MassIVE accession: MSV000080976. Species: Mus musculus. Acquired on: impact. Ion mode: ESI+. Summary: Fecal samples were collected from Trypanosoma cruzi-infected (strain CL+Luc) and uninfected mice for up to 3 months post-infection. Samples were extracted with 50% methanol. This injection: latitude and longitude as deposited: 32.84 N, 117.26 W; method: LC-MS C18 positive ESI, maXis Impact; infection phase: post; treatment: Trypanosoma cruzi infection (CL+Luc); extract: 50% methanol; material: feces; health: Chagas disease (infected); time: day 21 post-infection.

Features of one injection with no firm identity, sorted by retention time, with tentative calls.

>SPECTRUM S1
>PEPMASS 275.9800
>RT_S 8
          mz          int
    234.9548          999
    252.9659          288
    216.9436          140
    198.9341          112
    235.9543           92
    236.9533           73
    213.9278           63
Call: Reads as inorganic or metal-containing ion. Confidence 0.80.

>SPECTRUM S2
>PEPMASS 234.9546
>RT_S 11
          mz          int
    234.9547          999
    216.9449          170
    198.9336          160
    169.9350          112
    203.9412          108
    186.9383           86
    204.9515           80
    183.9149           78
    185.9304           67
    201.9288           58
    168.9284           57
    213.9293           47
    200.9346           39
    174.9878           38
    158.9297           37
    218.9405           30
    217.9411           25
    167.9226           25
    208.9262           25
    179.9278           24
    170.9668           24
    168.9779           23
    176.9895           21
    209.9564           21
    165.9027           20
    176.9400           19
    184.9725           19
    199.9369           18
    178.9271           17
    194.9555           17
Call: Reads as inorganic or metal-containing ion. Confidence 0.80.

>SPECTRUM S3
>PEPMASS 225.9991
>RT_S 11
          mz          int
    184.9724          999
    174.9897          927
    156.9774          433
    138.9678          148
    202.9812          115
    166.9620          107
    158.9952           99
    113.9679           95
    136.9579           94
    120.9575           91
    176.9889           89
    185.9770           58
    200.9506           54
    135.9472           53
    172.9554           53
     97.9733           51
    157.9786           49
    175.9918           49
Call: Reads as inorganic or metal-containing ion. Confidence 0.80.

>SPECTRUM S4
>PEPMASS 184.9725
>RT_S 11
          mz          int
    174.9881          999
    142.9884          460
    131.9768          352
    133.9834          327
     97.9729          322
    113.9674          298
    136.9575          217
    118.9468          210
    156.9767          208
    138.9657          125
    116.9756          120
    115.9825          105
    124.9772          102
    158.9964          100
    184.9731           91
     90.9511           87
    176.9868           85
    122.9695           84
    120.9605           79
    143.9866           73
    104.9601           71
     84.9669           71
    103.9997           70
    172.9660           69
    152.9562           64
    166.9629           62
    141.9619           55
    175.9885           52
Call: Reads as inorganic or metal-containing ion. Confidence 0.80.

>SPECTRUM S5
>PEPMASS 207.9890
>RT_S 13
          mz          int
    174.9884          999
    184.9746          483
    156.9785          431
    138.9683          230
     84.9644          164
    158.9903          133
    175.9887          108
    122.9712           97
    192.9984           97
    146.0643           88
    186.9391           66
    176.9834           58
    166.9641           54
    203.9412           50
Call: Reads as inorganic or metal-containing ion. Confidence 0.80.

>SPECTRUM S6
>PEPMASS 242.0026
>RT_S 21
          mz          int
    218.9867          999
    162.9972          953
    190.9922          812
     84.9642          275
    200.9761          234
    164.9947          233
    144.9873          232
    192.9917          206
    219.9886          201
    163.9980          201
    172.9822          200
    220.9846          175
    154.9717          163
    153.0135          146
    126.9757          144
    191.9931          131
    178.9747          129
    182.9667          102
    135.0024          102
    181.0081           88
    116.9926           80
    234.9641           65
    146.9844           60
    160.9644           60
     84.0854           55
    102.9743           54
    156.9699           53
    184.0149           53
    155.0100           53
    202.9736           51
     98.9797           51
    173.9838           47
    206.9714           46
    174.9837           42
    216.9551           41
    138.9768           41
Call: Reads as inorganic or metal-containing ion. Confidence 0.80.

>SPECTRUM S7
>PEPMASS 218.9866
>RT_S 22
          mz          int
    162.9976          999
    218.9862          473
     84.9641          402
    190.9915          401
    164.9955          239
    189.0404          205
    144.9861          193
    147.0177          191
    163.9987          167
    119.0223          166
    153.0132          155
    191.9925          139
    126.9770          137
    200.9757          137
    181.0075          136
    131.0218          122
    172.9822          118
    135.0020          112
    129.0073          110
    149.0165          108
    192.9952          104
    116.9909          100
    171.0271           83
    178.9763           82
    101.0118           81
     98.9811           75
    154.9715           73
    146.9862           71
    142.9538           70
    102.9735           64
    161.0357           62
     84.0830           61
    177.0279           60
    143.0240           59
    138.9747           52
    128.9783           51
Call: Neutral losses: H2O to 200.9757, CO to 190.9915, CH2O2 to 172.9822, C2H2O3 to 144.9861. No formula scored well. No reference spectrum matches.

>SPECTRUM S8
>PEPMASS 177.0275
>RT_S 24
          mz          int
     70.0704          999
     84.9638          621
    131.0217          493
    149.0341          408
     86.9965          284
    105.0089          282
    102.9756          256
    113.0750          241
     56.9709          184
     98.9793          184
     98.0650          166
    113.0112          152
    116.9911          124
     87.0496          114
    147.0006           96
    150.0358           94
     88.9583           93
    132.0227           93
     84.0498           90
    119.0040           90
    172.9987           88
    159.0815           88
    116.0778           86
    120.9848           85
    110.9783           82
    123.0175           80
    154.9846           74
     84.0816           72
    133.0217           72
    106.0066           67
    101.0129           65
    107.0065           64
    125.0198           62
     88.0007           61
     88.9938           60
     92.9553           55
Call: Neutral losses: CH2O2 to 131.0217, CH2O2 + H2O to 113.0112, C6H6 to 98.9793. No formula scored well. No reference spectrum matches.

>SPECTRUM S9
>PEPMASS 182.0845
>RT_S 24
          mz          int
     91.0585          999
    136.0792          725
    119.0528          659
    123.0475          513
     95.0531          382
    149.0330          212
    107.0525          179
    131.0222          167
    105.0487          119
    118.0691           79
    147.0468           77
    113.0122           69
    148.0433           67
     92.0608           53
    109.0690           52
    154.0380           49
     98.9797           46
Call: Neutral losses: CH2O2 to 136.0792, C2H5NO2 to 107.0525. Candidate ion formulas, none certain: C6H16NO3S+ 0.52. The first would be C6H15NO3S as [M+H]+. If C6H16NO3S+: peaks explained: 148.0433 C5H10NO2S+, 136.0792 C5H14NOS+, 123.0475 C4H11O2S+, 119.0528 C5H11OS+, 118.0691 C5H12NS+, 107.0525 C4H11OS+, 91.0585 C4H11S+. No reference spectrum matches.

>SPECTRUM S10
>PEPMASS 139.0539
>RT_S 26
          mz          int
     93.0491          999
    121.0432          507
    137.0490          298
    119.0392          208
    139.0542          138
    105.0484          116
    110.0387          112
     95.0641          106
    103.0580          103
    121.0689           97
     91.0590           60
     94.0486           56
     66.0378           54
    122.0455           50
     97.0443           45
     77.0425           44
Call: Neutral losses: H2O to 121.0432, CO2 to 95.0641, CH2O2 to 93.0491. Candidate ion formulas, none certain: C3H11N2O2S+ 0.59. The first would be C3H10N2O2S as [M+H]+. If C3H11N2O2S+: fragments: 121.0432 C3H9N2OS+, 93.0491 C2H9N2S+. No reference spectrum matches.

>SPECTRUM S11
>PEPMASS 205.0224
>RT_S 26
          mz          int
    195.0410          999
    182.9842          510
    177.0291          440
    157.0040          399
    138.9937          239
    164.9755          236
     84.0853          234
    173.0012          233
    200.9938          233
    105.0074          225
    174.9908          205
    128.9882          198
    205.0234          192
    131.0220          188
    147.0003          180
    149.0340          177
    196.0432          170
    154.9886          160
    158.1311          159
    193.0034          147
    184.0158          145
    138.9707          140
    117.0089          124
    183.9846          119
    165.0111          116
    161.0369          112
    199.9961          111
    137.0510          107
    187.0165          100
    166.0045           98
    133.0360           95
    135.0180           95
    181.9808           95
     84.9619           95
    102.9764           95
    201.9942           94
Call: Reads as iron adduct ion (FeC6H15NOS+). Confidence 0.96.

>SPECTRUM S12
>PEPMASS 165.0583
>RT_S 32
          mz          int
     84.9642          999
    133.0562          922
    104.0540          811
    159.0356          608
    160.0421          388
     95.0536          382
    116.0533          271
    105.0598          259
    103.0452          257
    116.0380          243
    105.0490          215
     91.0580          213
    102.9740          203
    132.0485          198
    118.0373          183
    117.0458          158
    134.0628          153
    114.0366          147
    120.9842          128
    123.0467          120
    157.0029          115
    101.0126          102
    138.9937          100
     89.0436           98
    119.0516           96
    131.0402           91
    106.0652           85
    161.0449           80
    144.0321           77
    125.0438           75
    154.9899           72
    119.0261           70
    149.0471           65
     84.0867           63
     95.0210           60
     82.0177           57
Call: Reads as inorganic or metal-containing ion. This scan alone may not settle the call. Confidence 0.78.

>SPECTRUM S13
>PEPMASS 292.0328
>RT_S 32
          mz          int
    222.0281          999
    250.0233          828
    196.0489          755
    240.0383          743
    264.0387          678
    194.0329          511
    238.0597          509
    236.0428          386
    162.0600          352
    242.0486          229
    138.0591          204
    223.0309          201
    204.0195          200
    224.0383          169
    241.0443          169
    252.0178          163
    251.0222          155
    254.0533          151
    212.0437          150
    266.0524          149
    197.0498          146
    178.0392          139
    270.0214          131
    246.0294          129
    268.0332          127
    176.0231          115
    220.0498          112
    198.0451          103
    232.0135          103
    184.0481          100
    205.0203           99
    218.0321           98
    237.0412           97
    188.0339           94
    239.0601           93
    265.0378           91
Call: Reads as calcium adduct ion (CaC12H14NO3S+). Confidence 0.84.

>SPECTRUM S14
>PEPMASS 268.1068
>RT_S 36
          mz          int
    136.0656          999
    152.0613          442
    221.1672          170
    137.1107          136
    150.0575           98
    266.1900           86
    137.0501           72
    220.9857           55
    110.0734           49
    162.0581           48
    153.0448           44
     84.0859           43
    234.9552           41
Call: The ion is C10H14N5O4+. This scan alone may not settle the call. Some main peaks are unassigned, so the spectrum may be mixed.

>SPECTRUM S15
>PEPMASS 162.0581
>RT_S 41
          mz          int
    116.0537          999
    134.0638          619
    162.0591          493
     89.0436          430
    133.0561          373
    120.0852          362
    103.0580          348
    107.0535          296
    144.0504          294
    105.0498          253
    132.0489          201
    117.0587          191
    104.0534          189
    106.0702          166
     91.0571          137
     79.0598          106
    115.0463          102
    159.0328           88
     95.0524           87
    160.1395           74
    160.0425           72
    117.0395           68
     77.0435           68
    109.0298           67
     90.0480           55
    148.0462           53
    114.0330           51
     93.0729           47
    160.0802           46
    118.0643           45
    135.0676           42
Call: Neutral losses: CO to 134.0638. No formula scored well. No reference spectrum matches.

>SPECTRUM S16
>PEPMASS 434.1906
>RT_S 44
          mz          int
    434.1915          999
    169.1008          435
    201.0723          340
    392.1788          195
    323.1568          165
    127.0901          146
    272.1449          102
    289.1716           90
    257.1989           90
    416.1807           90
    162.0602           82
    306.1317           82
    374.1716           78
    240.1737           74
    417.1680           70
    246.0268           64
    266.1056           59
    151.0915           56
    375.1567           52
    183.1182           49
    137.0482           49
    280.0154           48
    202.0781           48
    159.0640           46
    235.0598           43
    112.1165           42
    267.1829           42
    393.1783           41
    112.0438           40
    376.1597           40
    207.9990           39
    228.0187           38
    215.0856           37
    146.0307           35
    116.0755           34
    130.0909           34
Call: Ion C17H32N5O4S2+, likely [M+H]+ of C17H31N5O4S2; structure open. This scan alone may not settle the call. Confidence 0.72.
Assigned peaks: 137.0482 = C7H7NO2+•; 151.0915 = C5H15N2OS+; 162.0602 = C6H12NO2S+; 183.1182 = C14H15+; 228.0187 = C6H6N5O3S+; 246.0268 = C9H12NO3S2+; 257.1989 = C12H25N4O2+; 266.1056 = C14H20NS2+; 267.1829 = C13H23N4O2+; 272.1449 = C12H22N3O2S+; 289.1716 = C12H25N4O2S+; 306.1317 = C12H24N3O2S2+; 323.1568 = C15H23N4O2S+; 392.1788 = C15H30N5O3S2+ (C2H2O lost); 416.1807 = C17H30N5O3S2+ (H2O lost); 434.1915 = C17H32N5O4S2+ (precursor)
